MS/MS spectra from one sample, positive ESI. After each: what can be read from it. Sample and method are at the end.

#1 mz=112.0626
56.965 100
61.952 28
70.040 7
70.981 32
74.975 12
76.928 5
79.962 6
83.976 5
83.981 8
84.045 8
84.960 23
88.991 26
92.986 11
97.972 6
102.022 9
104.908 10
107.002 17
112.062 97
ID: Low-mass fragments fit 84.045 C4H6NO+, 70.040 C2H4N3+. tR 2.5 min.

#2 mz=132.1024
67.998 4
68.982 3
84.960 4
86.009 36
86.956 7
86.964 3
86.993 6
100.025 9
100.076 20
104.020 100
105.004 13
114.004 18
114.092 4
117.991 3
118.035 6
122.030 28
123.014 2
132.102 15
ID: Likely formula C6H13NO2 ([M+H]+, ion C6H14NO2+). Some main peaks are unassigned, so the spectrum may be mixed. tR 2.8 min.

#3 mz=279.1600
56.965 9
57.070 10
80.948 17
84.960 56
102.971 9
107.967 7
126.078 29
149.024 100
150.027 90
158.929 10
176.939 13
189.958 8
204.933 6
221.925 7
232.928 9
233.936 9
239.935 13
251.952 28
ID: Likely formula C16H22O4 ([M+H]+, ion C16H23O4+). Some main peaks are unassigned, so the spectrum may be mixed. tR 3.0 min.

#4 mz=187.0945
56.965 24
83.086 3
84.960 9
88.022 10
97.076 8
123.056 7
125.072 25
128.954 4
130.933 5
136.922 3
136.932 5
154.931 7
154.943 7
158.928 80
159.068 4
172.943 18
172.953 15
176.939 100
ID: Low-mass fragments fit 125.072 C6H9N2O+, 97.076 C5H9N2+. tR 3.1 min.

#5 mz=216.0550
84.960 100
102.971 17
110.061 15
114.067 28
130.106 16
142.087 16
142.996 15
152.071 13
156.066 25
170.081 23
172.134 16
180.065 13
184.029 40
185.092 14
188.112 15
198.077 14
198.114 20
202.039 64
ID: Losses from the precursor: CH4O to 184.029. Low-mass fragments fit 156.066 C7H10NO3+, 152.071 C8H10NO2+, 114.067 C4H8N3O+, 110.061 C6H8NO+. tR 3.3 min.

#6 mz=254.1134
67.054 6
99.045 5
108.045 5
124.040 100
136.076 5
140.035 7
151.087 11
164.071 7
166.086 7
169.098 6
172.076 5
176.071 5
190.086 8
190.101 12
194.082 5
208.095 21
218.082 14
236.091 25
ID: Low-mass fragments fit 151.087 C8H11N2O+, 140.035 C6H6NO3+, 124.040 C6H6NO2+, 67.054 C5H7+. tR 3.3 min.

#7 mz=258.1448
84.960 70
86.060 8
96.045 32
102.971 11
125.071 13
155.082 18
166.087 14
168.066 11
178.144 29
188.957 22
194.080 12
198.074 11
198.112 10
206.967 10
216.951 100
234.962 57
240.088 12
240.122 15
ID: Likely inorganic or metal-containing ion. A better scan would help confirm this. tR 3.3 min.

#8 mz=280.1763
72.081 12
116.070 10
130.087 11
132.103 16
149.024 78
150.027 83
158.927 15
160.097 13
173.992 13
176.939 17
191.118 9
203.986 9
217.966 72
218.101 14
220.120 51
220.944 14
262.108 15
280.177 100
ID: Low-mass fragments fit 132.103 C6H14NO2+, 130.087 C6H12NO2+, 72.081 C4H10N+. tR 3.3 min.

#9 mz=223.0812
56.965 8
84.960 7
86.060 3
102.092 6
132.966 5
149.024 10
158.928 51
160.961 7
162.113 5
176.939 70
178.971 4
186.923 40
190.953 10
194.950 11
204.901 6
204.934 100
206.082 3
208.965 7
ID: Likely inorganic or metal-containing ion. tR 3.3 min.

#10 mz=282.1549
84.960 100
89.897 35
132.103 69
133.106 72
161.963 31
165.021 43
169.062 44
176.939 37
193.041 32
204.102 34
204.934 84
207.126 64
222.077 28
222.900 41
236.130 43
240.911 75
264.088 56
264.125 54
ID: Low-mass fragments fit 132.103 C6H14NO2+. tR 3.3 min.

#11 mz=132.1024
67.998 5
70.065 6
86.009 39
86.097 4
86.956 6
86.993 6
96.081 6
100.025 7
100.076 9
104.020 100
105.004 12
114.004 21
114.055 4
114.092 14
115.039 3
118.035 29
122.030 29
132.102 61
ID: Likely formula C6H13NO2 ([M+H]+, ion C6H14NO2+). Some main peaks are unassigned, so the spectrum may be mixed. tR 3.3 min.

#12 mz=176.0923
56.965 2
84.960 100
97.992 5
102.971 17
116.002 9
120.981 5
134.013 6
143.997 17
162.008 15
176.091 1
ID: Ion formula C7H14NO4+; adduct and structure open. A better scan would help confirm this. Some main peaks are unassigned, so the spectrum may be mixed. tR 3.3 min.

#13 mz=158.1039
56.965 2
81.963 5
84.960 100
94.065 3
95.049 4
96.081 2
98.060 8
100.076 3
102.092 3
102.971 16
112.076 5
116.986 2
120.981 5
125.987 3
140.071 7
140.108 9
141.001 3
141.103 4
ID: Low-mass fragments fit 112.076 C6H10NO+, 98.060 C5H8NO+. tR 3.3 min.

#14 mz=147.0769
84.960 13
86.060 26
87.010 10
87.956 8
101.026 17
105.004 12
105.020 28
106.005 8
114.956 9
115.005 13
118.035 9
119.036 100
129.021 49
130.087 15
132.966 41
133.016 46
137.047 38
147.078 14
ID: Ion formula C5H11N2O3+; adduct and structure open. A better scan would help confirm this. Some main peaks are unassigned, so the spectrum may be mixed. tR 3.3 min.

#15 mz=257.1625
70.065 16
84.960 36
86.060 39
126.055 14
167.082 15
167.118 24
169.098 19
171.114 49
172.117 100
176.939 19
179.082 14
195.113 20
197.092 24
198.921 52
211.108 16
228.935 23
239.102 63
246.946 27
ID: Low-mass fragments fit 171.114 C8H15N2O2+, 169.098 C8H13N2O2+, 167.118 C9H15N2O+, 167.082 C8H11N2O2+, 126.055 C6H8NO2+, 86.060 C4H8NO+, 70.065 C4H8N+. Possible markers: 70.065 (proline immonium). tR 3.3 min.

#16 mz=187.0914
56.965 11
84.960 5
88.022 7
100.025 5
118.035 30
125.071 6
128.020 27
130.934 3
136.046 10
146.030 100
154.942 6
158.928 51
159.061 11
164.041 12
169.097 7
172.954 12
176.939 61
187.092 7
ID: Low-mass fragments fit 125.071 C6H9N2O+. tR 3.4 min.

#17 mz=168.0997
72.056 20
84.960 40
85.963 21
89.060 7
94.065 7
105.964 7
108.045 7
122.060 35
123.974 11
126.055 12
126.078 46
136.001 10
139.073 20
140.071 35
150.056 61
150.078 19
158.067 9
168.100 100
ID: Ion formula C5H10N7+; adduct and structure open. A better scan would help confirm this. tR 3.4 min.

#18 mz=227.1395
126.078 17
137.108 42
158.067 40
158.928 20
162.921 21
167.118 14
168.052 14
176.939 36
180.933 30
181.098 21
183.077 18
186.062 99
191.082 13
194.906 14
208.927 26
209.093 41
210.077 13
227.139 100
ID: Tentative composition C11H19N2O3+. This ion alone may not settle the call. tR 3.4 min.

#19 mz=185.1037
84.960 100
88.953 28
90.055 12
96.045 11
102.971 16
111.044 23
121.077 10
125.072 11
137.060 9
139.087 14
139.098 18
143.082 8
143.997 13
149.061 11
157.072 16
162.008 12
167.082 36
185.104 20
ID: Tentative composition C7H13N4O2+. The call may need more than this one scan. tR 3.4 min.

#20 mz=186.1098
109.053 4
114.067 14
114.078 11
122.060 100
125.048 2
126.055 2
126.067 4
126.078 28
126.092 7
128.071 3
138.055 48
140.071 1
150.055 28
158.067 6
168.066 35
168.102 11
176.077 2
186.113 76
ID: Low-mass fragments fit 114.067 C4H8N3O+. tR 3.4 min.

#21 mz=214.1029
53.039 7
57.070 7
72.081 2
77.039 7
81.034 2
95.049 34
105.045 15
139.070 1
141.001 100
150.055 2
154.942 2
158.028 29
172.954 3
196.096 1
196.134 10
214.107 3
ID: Low-mass fragments fit 95.049 C6H7O+, 77.039 C6H5+, 57.070 C4H9+, 53.039 C4H5+. tR 3.4 min.

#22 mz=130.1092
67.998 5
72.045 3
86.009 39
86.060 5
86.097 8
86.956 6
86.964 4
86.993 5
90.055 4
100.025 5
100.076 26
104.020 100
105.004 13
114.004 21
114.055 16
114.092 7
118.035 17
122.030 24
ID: Tentative composition C4H12N5+. The call may need more than this one scan. Some main peaks are unassigned, so the spectrum may be mixed. tR 3.4 min.

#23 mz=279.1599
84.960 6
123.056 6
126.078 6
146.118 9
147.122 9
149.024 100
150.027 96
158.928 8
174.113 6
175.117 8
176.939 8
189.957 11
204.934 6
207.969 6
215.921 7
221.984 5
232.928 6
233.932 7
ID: Likely formula C16H22O4 ([M+H]+, ion C16H23O4+). Some main peaks are unassigned, so the spectrum may be mixed. tR 3.5 min.

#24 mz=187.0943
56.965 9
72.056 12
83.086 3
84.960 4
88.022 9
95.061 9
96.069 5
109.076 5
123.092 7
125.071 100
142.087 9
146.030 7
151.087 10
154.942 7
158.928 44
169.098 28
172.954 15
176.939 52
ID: Low-mass fragments fit 142.087 C7H12NO2+, 125.071 C6H9N2O+, 123.092 C7H11N2+, 109.076 C6H9N2+, 95.061 C5H7N2+, 72.056 C2H6N3+. tR 3.5 min.

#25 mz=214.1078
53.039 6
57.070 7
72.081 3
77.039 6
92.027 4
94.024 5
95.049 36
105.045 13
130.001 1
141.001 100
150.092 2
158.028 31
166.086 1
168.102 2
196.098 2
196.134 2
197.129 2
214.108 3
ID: Tentative composition C10H16NO4+. The call may need more than this one scan. Some main peaks are unassigned, so the spectrum may be mixed. tR 3.6 min.

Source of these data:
MS platform: Q Exactive
Preparation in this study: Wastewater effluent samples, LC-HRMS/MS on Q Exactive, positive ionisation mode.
Material: wastewater effluent
Method: positive mode LC-MS/MS Q Exactive
Project: Retrospective Non-target Analysis to Support Regulatory Water Monitoring of Swiss Wastewater
